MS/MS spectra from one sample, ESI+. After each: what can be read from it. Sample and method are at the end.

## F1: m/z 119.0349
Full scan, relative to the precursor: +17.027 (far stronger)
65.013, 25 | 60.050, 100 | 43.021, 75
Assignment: Ion formula C5H3N4+; adduct and structure open. Another ion of the same compound would help confirm this. Much of the strong signal is not assigned to this ion. It comes off at 2.6 min.

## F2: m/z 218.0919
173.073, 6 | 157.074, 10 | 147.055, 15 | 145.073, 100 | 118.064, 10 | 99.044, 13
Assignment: Best ion formula, uncertain: C11H12N3O2+. The call may need more than this one scan. Much of the strong signal is not assigned to this ion. The spectrum may be mixed. It comes off at 2.5 min.

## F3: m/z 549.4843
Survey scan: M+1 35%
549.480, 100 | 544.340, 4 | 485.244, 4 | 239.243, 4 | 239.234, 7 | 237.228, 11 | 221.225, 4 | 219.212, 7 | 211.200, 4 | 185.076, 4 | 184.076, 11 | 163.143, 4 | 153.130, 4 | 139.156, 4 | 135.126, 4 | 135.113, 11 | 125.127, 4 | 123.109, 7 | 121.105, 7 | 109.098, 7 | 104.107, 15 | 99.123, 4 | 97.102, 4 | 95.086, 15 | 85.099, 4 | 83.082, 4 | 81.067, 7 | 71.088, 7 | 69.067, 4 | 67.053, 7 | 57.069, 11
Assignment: Low-mass fragments fit 163.143 C7H19N2O2+, 104.107 C5H14NO+, 97.102 C7H13+, 95.086 C7H11+, 57.069 C4H9+. Often a marker: 104.107 (choline); isomers are possible. It comes off at 2.5 min.

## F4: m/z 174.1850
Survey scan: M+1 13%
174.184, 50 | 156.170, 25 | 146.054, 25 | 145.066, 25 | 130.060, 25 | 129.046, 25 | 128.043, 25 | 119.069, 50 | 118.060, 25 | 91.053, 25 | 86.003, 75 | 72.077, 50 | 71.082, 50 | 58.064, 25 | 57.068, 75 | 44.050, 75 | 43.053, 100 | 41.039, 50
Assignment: Ion formula C10H24NO+; adduct and structure open. It comes off at 2.6 min.

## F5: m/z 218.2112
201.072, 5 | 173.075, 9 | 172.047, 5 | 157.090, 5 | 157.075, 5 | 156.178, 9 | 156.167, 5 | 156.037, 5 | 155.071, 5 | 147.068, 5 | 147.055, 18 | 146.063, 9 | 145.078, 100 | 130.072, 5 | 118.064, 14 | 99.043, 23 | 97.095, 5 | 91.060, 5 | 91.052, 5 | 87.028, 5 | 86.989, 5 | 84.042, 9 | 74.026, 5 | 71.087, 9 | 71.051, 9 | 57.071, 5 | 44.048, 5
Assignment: Best ion formula, uncertain: C12H28NO2+. The call may need more than this one scan. Much of the strong signal is not assigned to this ion. The spectrum may be mixed. It comes off at 2.5 min.

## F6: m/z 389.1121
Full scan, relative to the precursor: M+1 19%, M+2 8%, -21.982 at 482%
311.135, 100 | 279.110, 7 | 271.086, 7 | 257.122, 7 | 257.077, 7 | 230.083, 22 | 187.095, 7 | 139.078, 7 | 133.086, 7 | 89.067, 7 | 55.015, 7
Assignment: Tentatively COC(=O)C(NC(=O)Cc1ccccc1)C1NC(C(=O)O)C(C)(C)S1 (C17H22N2O5S, [M+Na]+). Likely class: Carboxylic acids and derivatives. A better scan would help confirm this. It comes off at 2.5 min.
Fragment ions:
m/z 311.135 C16H20N2NaO3+ (loss of CH2O2S)
m/z 257.077 C13H14NaO4+
m/z 55.015 CH4NaO+
Structure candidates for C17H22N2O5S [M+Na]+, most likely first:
COC(=O)C(NC(=O)Cc1ccccc1)C1NC(C(=O)O)C(C)(C)S1, p=0.65
something else, p=0.35

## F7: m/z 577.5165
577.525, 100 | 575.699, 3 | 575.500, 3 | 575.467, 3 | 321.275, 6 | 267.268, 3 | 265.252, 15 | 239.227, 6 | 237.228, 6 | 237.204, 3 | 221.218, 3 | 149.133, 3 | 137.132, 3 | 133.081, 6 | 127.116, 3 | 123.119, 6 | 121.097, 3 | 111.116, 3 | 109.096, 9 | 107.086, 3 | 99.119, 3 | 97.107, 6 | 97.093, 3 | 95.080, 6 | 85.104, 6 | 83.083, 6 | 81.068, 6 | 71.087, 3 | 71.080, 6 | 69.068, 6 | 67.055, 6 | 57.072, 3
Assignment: Low-mass fragments fit 149.133 C11H17+, 111.116 C8H15+, 107.086 C8H11+, 71.087 C5H11+, 67.055 C5H7+. It comes off at 2.5 min.

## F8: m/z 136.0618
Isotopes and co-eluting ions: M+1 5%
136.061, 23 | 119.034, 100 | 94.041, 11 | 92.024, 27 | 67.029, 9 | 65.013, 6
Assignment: Ion formula C5H6N5+; adduct and structure open. May be an in-source fragment. It comes off at 2.6 min.

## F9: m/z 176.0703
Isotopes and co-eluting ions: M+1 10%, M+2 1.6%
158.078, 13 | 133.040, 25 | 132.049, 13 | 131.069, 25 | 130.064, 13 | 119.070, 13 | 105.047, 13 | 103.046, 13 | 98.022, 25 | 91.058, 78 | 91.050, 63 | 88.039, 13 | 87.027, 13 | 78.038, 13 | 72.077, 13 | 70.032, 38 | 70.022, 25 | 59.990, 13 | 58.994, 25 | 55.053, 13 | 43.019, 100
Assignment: Ion formula C10H10NO2+; adduct and structure open. A better scan would help confirm this. Much of the strong signal is not assigned to this ion. It comes off at 2.5 min.

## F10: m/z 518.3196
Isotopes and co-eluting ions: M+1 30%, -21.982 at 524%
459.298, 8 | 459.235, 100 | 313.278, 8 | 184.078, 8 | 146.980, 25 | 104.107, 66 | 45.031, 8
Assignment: Ion formula C24H50NNaO7P+; adduct and structure open. A better scan would help confirm this. It comes off at 2.6 min.

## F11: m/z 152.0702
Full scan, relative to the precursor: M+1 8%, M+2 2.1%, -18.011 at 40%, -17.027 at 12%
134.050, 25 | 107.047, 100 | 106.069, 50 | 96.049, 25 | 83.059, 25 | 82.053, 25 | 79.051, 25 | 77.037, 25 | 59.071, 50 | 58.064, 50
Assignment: Best ion formula, uncertain: C8H10NO2+. Much of the strong signal is not assigned to this ion. It comes off at 2.5 min.

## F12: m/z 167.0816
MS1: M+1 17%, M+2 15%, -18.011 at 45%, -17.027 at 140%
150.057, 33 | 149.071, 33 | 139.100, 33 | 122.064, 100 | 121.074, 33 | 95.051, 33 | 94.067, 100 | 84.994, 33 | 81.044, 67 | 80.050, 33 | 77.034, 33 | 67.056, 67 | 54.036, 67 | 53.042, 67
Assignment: Best ion formula, uncertain: C8H11N2O2+. Much of the strong signal is not assigned to this ion. It comes off at 2.6 min.

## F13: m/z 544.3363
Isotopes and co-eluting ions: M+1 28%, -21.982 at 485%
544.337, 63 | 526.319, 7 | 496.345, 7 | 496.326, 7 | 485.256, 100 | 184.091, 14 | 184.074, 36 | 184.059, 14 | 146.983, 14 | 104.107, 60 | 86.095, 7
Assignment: Best ion formula, uncertain: C28H51NO7P+. It comes off at 2.5 min.
Fragment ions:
m/z 544.337 C28H51NO7P+ (precursor)
m/z 184.059 C8H10NO4+
m/z 146.983 C4H4O4P+
m/z 104.107 C5H14NO+

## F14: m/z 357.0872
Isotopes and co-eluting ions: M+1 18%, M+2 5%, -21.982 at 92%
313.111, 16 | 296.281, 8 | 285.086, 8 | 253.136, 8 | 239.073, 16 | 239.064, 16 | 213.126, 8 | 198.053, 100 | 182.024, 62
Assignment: [M+Na]+ of C16H18N2O4S; a weak lead is Penicillin G, CC1(C)SC2C(NC(=O)Cc3ccccc3)C(=O)N2C1C(=O)O or something close to it. It comes off at 2.6 min.
Fragment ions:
m/z 239.064 C14H11N2S+
m/z 198.053 C10H9NNaO2+
Structure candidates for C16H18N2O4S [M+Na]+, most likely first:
Penicillin G, CC1(C)SC2C(NC(=O)Cc3ccccc3)C(=O)N2C1C(=O)O, p=0.64
something else, p=0.36

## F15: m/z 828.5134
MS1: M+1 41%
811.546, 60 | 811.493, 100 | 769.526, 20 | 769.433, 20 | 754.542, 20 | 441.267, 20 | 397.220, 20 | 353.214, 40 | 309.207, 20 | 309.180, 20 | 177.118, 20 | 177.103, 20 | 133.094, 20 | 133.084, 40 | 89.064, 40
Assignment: Best ion formula, uncertain: C36H78NO19+. The call may need more than this one scan. It comes off at 2.6 min.

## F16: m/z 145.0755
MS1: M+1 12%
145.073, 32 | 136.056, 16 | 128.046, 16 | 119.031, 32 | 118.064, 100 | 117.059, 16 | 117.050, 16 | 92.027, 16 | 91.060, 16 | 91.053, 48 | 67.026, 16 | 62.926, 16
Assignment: Ion C9H9N2+, likely [M+H]+ of C9H8N2; structure open. It comes off at 2.6 min.

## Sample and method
Source: Homo sapiens
Acquired on: ABI Sciex 6600 TripleTOF
Strain: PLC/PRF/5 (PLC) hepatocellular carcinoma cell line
Material: Cultured cells
Genotype: wild type
Run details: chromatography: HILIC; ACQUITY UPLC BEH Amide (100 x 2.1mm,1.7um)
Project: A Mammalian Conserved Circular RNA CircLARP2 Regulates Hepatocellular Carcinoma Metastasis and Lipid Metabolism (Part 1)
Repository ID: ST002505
